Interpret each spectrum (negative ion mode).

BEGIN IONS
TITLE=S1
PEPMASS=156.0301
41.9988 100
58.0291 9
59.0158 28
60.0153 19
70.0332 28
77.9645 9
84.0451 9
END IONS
Likely formula C6H7NO4 ([M-H]-, ion C6H6NO4-). Observed at 402 s.
Fragment ions: m/z 41.9988 CNO- | m/z 58.0291 C2H4NO- (C4H2O3 lost) | m/z 84.0451 C4H6NO- (C2O3 lost)
Structure candidates for C6H7NO4 [M-H]-, most likely first: CC(=O)NC(=O)C=CC(=O)O (in silico) (0.06) | N-(2,5-dioxooxolan-3-yl)acetamide, CC(=O)NC1CC(=O)OC1=O (0.05) | CC(=O)N1C(=O)CC1C(=O)O (in silico) (0.05) | other (0.84)

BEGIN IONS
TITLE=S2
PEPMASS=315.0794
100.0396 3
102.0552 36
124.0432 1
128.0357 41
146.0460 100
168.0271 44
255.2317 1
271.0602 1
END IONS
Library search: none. Formula: undetermined. Low-mass fragments fit 128.0357 C5H6NO3-, 102.0552 C4H8NO2-. Observed at 402 s.

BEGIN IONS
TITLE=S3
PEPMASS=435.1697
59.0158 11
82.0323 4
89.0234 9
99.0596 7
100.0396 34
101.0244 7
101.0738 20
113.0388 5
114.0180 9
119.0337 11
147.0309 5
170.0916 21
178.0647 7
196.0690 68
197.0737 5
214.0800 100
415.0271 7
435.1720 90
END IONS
Likely formula C16H28N4O10 ([M-H]-, ion C16H27N4O10-). This scan alone may not settle the call. Observed at 402 s.
Fragment ions: m/z 89.0234 C3H5O3- | m/z 100.0396 C4H6NO2- | m/z 101.0244 C4H5O3- | m/z 113.0388 C9H5- | m/z 178.0647 C13H8N- | m/z 435.1720 precursor
Structure candidates for C16H28N4O10 [M-H]-, most likely first: CC(=O)NC1C(NC(=O)CC(N)C(=O)NC(C(=O)O)C(C)O)OC(CO)C(O)C1O (in silico) (0.10) | other (0.90)

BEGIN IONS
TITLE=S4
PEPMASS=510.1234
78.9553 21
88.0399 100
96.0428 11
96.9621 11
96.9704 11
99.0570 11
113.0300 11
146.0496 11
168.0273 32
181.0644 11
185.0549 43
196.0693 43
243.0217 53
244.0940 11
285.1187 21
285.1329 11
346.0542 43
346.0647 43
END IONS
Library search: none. Formula candidates: C19H24N7O6S2- (score 0.09, explains 90%). Low-mass fragments fit 99.0570 C4H7N2O-, 88.0399 C3H6NO2-. Observed at 404 s.

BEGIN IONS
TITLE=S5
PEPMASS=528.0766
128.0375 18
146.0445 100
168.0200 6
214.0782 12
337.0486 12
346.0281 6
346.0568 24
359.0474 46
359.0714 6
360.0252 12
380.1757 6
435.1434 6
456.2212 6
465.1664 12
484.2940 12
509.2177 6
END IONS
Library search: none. Formula: undetermined. Observed at 404 s.

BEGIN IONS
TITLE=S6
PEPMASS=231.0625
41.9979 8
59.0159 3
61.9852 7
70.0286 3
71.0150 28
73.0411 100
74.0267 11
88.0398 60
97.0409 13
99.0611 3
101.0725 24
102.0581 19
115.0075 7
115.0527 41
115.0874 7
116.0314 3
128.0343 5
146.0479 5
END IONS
Likely 2-[(2-acetamidoacetyl)amino]butanedioic acid, CC(=O)NCC(=O)NC(CC(=O)O)C(=O)O or a close isomer (C8H12N2O6, [M-H]-). Class: Carboxylic acids and derivatives. Observed at 405 s.
Fragment ions: m/z 41.9979 CNO- | m/z 71.0150 C3H3O2- | m/z 73.0411 C2H5N2O- | m/z 88.0398 C3H6NO2- | m/z 97.0409 C4H5N2O- | m/z 101.0725 C4H9N2O- | m/z 115.0527 C4H7N2O2- | m/z 115.0874 C5H11N2O- | m/z 128.0343 C5H6NO3-
Structure candidates for C8H12N2O6 [M-H]-, most likely first: 2-[(2-acetamidoacetyl)amino]butanedioic acid, CC(=O)NCC(=O)NC(CC(=O)O)C(=O)O (0.74) | other (0.26)

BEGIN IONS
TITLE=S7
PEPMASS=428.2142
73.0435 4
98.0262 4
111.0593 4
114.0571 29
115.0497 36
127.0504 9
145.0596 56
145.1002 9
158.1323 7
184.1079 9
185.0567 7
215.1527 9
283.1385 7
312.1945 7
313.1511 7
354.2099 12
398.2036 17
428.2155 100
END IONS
Likely formula C18H31N5O7 ([M-H]-, ion C18H30N5O7-). This scan alone may not settle the call. Observed at 405 s.
Fragment ions: m/z 98.0262 C4H4NO2- | m/z 114.0571 C5H8NO2- | m/z 127.0504 C5H7N2O2- | m/z 184.1079 C8H14N3O2- | m/z 185.0567 C7H9N2O4- | m/z 312.1945 C15H26N3O4- | m/z 313.1511 C13H21N4O5- | m/z 398.2036 C17H28N5O6- (CH2O lost) | m/z 428.2155 precursor

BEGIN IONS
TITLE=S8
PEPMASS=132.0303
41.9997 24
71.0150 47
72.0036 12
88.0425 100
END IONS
The ion is C4H6NO4-. This scan alone may not settle the call. Observed at 406 s.

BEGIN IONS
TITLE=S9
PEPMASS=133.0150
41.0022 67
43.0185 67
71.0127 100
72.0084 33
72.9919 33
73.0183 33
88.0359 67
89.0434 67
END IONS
Tentative composition C4H5O5-. The spectrum may be mixed. Observed at 406 s.
Fragment ions: m/z 41.0022 C2HO- (C2H4O4 lost) | m/z 43.0185 C2H3O- (C2H2O4 lost) | m/z 71.0127 C3H3O2- (CH2O3 lost) | m/z 72.9919 C2HO3- (C2H4O2 lost)

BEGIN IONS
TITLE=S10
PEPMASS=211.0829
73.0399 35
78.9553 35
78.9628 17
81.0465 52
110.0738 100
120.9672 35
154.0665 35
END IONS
Tentatively Gly-his, NCC(=O)NC(Cc1cnc[nH]1)C(=O)O or a related isomer (C8H12N4O3, [M-H]-). Class: Carboxylic acids and derivatives. Observed at 406 s.
Fragment ions: m/z 73.0399 C2H5N2O- | m/z 81.0465 C4H5N2-
Structure candidates for C8H12N4O3 [M-H]-, most likely first: Gly-his, NCC(=O)NC(Cc1cnc[nH]1)C(=O)O (0.52) | other (0.48)

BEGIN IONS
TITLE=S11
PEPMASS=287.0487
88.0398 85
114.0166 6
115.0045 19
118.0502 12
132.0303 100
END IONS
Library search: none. Formula: undetermined. Low-mass fragments fit 118.0502 C4H8NO3-, 115.0045 C4H3O4-, 88.0398 C3H6NO2-. Observed at 406 s.

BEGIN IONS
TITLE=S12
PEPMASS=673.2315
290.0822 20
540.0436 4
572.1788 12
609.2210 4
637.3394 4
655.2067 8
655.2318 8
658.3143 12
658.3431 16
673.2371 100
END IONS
Tentatively 3'-SLN, CC(=O)NC1C(O)OC(CO)C(OC2OC(CO)C(O)C(OC3(C(=O)O)CC(O)C(NC(C)=O)C(C(O)C(O)CO)O3)C2O)C1O or a related isomer (C25H42N2O19, [M-H]-). Observed at 407 s.

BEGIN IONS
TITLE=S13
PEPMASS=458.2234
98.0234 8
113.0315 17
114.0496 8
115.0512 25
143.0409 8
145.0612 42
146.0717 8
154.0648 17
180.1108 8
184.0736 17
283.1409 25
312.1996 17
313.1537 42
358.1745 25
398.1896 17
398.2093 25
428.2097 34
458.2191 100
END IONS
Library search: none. Formula: undetermined. Neutral losses: CH2O to 428.2097. Observed at 407 s.

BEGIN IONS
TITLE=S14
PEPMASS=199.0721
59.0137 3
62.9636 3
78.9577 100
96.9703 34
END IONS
The ion is C8H11N2O4-. May be an in-source fragment. Much of the strong signal is not assigned to this ion. The spectrum may be mixed. Observed at 408 s.

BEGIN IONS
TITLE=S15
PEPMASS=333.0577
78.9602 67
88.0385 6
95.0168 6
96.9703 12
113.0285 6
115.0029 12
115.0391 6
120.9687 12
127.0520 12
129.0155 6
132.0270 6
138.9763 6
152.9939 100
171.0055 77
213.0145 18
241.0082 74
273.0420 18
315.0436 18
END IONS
Likely formula C9H19O11P ([M-H]-, ion C9H18O11P-). Much of the strong signal is not assigned to this ion. Observed at 409 s.

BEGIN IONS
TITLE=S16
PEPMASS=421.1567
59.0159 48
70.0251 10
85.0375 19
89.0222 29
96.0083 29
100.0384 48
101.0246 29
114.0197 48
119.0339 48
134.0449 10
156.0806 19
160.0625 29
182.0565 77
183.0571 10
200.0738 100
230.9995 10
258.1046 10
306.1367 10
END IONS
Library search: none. Formula: undetermined. Low-mass fragments fit 114.0197 C4H4NO3-, 101.0246 C4H5O3-. Observed at 410 s.

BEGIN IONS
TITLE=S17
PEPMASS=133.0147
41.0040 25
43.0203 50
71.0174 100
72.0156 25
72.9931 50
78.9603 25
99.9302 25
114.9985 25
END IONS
The ion is C4H5O5-. This scan alone may not settle the call. Much of the strong signal is not assigned to this ion. Observed at 410 s.

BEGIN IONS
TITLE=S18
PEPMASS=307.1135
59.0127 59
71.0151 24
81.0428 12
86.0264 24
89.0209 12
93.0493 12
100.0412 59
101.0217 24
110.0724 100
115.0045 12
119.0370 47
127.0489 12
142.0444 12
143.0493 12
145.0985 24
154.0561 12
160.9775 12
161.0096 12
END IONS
Likely formula C11H20N2O8 ([M-H]-, ion C11H19N2O8-). This scan alone may not settle the call. Observed at 410 s.
Fragment ions: m/z 59.0127 C2H3O2- | m/z 71.0151 C3H3O2- | m/z 100.0412 C4H6NO2- | m/z 115.0045 C4H3O4- | m/z 143.0493 C10H7O- | m/z 145.0985 C6H13N2O2- | m/z 161.0096 C5H5O6-
Structure candidates, most likely first: Tn Antigen, CC(=O)NC1C(OCC(N)C(=O)O)OC(CO)C(O)C1O as [M-H]- (0.16) | CC(=O)NC1C(O)OC(CO)C(NC(C)=O)C1O as [M+HCOO]- (0.06) | other (0.78)

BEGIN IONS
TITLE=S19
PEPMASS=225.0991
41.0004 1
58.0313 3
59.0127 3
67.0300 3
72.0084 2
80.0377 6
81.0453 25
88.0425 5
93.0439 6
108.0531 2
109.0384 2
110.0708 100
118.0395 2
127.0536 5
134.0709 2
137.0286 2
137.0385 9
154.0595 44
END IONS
The ion is C9H13N4O3-. This scan alone may not settle the call. Observed at 411 s.

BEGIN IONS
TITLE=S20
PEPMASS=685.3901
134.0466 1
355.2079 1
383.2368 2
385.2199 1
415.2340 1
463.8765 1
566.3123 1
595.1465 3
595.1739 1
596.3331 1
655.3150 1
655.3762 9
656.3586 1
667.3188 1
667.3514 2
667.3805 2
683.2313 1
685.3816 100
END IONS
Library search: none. Formula: undetermined. Neutral losses: H2O to 667.3805, CH2O to 655.3762. Observed at 414 s.

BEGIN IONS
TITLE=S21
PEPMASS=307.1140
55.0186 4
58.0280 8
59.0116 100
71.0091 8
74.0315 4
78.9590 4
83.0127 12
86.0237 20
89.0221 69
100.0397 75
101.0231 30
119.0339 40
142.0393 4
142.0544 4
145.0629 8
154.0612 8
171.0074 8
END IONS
Likely formula C11H20N2O8 ([M-H]-, ion C11H19N2O8-). Observed at 414 s.
Fragment ions: m/z 83.0127 C4H3O2- | m/z 86.0237 C3H4NO2- | m/z 100.0397 C4H6NO2- | m/z 101.0231 C4H5O3- | m/z 119.0339 C4H7O4- | m/z 145.0629 C5H9N2O3-
Structure candidates for C11H20N2O8 [M-H]-, most likely first: Tn Antigen, CC(=O)NC1C(OCC(N)C(=O)O)OC(CO)C(O)C1O (0.25) | other (0.75)

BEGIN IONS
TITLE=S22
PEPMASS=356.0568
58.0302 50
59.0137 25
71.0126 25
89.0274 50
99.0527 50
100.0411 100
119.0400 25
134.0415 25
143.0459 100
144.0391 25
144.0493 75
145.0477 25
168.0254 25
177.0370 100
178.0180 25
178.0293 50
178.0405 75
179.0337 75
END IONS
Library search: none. Formula: undetermined. Low-mass fragments fit 100.0411 C4H6NO2-, 71.0126 C3H3O2-, 59.0137 C2H3O2-, 58.0302 C2H4NO-. Observed at 414 s.

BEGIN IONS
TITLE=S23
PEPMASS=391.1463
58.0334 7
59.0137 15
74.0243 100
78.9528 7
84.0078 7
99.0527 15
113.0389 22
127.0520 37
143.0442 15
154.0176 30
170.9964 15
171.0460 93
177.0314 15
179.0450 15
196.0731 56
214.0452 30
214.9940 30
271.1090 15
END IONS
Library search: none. Formula: undetermined. Low-mass fragments fit 84.0078 C3H2NO2-, 74.0243 C2H4NO2-, 59.0137 C2H3O2-. Possible markers: 74.0243 (glycinate). Observed at 414 s.

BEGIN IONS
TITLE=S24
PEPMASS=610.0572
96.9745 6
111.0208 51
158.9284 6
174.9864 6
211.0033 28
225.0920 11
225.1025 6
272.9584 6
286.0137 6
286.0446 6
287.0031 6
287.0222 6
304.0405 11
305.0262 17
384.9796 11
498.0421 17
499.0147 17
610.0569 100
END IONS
Tentative composition C18H22N5O15P2-. Observed at 414 s.
Structure candidates for C18H23N5O15P2 [M-H]-, most likely first: Nc1ccn(C2OC3COP(=O)(O)OC4C(COP(=O)(O)OC3C2O)OC(n2ccc(=O)[nH]c2=O)C4O)c(=O)n1 (0.20) | Nc1ccn(C2OC(COP(=O)(O)OC3C(COP(=O)=O)OC(n4ccc(=O)[nH]c4=O)C3O)C(O)C2O)c(=O)n1 (0.19) | other (0.61)

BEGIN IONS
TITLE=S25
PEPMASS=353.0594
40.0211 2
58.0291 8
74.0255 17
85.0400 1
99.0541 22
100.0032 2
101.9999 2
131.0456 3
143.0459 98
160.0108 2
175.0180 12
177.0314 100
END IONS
Tentatively Cys-Gly disulfide, NC(CSSCC(N)C(=O)NCC(=O)O)C(=O)NCC(=O)O or a related isomer (C10H18N4O6S2, [M-H]-). Class: Carboxylic acids and derivatives. Observed at 416 s.
Fragment ions: m/z 58.0291 C2H4NO- | m/z 74.0255 C2H4NO2- | m/z 143.0459 C5H7N2O3- | m/z 175.0180 C5H7N2O3S- | m/z 177.0314 C8H5N2O3-
Structure candidates for C10H18N4O6S2 [M-H]-, most likely first: Cys-Gly disulfide, NC(CSSCC(N)C(=O)NCC(=O)O)C(=O)NCC(=O)O (0.68) | other (0.32)

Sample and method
Source: Homo sapiens
MS platform: ABI Sciex 6600 TripleTOF
Material: Cultured cells
Genotype: circLARP2 knockout
Strain: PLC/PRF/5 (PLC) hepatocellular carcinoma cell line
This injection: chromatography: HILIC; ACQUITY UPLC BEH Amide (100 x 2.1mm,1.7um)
Project: A Mammalian Conserved Circular RNA CircLARP2 Regulates Hepatocellular Carcinoma Metastasis and Lipid Metabolism (Part 1)
